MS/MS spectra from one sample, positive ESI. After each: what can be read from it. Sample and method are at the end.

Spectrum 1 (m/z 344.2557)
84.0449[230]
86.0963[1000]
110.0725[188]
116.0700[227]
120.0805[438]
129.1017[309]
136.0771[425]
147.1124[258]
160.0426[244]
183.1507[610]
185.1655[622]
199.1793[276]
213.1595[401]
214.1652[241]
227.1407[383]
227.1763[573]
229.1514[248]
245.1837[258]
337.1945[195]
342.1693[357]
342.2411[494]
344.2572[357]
C17H34N3O4+; most likely C17H33N3O4 as [M+H]+. No structure assigned. A better scan would help confirm this. RT 174 s.
Ranked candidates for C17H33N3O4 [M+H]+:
Ile-Val-Ile, CCC(C)C(N)C(=O)NC(C(=O)NC(C(=O)O)C(C)CC)C(C)C: 15%
Leu-Val-Ile, CCC(C)C(NC(=O)C(NC(=O)C(N)CC(C)C)C(C)C)C(=O)O: 6%
Leu-Val-Leu, CC(C)CC(N)C(=O)NC(C(=O)NC(CC(C)C)C(=O)O)C(C)C: 4%
Val-Ile-Ile, CCC(C)C(NC(=O)C(NC(=O)C(N)C(C)C)C(C)CC)C(=O)O: 4%
Ile-Val-Leu, CCC(C)C(N)C(=O)NC(C(=O)NC(CC(C)C)C(=O)O)C(C)C: 4%
other: 67%

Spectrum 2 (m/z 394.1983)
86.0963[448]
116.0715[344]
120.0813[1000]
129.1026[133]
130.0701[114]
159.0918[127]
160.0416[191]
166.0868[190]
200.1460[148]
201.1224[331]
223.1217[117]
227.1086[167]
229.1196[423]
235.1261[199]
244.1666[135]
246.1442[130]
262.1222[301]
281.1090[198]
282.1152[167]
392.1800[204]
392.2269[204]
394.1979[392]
C19H28N3O6+; most likely C19H27N3O6 as [M+H]+. No structure assigned. A better scan would help confirm this. RT 174 s.
Ranked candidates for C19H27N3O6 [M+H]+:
Ile-Asp-Phe, CCC(C)C(N)C(=O)NC(CC(=O)O)C(=O)NC(Cc1ccccc1)C(=O)O: 6%
Leu-Asp-Phe, CC(C)CC(N)C(=O)NC(CC(=O)O)C(=O)NC(Cc1ccccc1)C(=O)O: 5%
other: 89%

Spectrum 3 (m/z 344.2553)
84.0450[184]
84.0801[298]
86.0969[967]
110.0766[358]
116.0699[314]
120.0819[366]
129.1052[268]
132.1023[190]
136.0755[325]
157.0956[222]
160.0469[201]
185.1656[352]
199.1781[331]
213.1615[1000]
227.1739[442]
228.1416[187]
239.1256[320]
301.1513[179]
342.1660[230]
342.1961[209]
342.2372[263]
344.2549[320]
C17H34N3O4+; most likely C17H33N3O4 as [M+H]+. No structure assigned. A better scan would help confirm this. RT 175 s.
Ranked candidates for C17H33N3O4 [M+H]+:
Ile-Val-Ile, CCC(C)C(N)C(=O)NC(C(=O)NC(C(=O)O)C(C)CC)C(C)C: 15%
Leu-Val-Ile, CCC(C)C(NC(=O)C(NC(=O)C(N)CC(C)C)C(C)C)C(=O)O: 6%
Leu-Val-Leu, CC(C)CC(N)C(=O)NC(C(=O)NC(CC(C)C)C(=O)O)C(C)C: 4%
Val-Ile-Ile, CCC(C)C(NC(=O)C(NC(=O)C(N)C(C)C)C(C)CC)C(=O)O: 4%
Ile-Val-Leu, CCC(C)C(N)C(=O)NC(C(=O)NC(CC(C)C)C(=O)O)C(C)C: 4%
other: 67%

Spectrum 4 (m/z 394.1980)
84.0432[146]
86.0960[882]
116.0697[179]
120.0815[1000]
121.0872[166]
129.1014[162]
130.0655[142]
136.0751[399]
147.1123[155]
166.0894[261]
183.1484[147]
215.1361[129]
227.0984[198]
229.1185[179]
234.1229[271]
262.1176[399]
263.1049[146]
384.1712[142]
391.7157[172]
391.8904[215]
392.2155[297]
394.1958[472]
C19H28N3O6+; most likely C19H27N3O6 as [M+H]+. No structure assigned. A better scan would help confirm this. RT 176 s.
Ranked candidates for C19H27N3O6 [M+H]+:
Ile-Asp-Phe, CCC(C)C(N)C(=O)NC(CC(=O)O)C(=O)NC(Cc1ccccc1)C(=O)O: 6%
Leu-Asp-Phe, CC(C)CC(N)C(=O)NC(CC(=O)O)C(=O)NC(Cc1ccccc1)C(=O)O: 5%
other: 89%

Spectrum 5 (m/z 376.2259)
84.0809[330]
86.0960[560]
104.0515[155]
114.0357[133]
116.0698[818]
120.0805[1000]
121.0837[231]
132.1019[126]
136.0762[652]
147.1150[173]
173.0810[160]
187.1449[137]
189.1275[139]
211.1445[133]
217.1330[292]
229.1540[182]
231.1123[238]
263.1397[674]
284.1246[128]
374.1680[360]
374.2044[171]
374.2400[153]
C20H30N3O4+; most likely C20H29N3O4 as [M+H]+. No structure assigned. A better scan would help confirm this. RT 179 s.
Ranked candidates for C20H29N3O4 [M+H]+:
Ile-Phe-Pro, CCC(C)C(N)C(=O)NC(Cc1ccccc1)C(=O)N1CCCC1C(=O)O: 21%
Leu-Phe-Pro, CC(C)CC(N)C(=O)NC(Cc1ccccc1)C(=O)N1CCCC1C(=O)O: 15%
Phe-Ile-Pro, CCC(C)C(NC(=O)C(N)Cc1ccccc1)C(=O)N1CCCC1C(=O)O: 6%
Phe-Leu-Pro, CC(C)CC(NC(=O)C(N)Cc1ccccc1)C(=O)N1CCCC1C(=O)O: 3%
other: 55%

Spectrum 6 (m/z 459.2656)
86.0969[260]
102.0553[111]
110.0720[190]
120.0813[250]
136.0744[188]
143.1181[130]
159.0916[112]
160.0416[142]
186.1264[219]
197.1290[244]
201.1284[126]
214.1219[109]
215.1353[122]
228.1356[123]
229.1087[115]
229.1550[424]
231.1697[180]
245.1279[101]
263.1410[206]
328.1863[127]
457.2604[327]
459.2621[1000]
Ion formula probably C21H39N4O5S+. A better scan would help confirm this. RT 180 s.

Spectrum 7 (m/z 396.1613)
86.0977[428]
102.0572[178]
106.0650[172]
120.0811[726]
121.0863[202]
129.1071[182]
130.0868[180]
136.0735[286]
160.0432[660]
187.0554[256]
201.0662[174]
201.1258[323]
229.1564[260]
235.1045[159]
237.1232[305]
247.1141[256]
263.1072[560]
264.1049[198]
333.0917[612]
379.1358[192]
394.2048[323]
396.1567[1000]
Neutral losses: NH3 to 379.1358. Low-mass fragments fit 120.0811 C8H10N+, 86.0977 C5H12N+. Commonly read as 120.0811 (phenylalanine immonium), 86.0977 (leucine or isoleucine immonium), though other structures fit. No confident formula. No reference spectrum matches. RT 181 s.

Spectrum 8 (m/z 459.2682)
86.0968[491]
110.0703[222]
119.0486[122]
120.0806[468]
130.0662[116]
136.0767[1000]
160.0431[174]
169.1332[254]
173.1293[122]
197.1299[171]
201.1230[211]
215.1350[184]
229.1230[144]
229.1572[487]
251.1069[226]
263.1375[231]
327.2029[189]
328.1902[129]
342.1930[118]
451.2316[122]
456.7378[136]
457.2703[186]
Low-mass fragments fit 86.0968 C5H12N+. Commonly read as 86.0968 (leucine or isoleucine immonium), though other structures fit. No confident formula. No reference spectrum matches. RT 181 s.

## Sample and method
Species: Mus musculus
Mass spectrometer: maXis
Preparation in this study: Feces extracted with ethanol-water (9:1), sulfadimethoxine internal standard; reverse-phase C18 LC-MS, ESI positive, maXis Impact HD.
Antibiotics: ampicillin, vancomycin, neomycin, metronidazole
Method: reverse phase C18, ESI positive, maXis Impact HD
Health: NASH, obesity, HCC,CD8KO, ABX
Extract: ethanol-water (9:1)
Time: 11 months
Strain: C57Bl/6
Genotype: Cd8a knockout
Treatment: high-fat diet
Material: feces
Dataset: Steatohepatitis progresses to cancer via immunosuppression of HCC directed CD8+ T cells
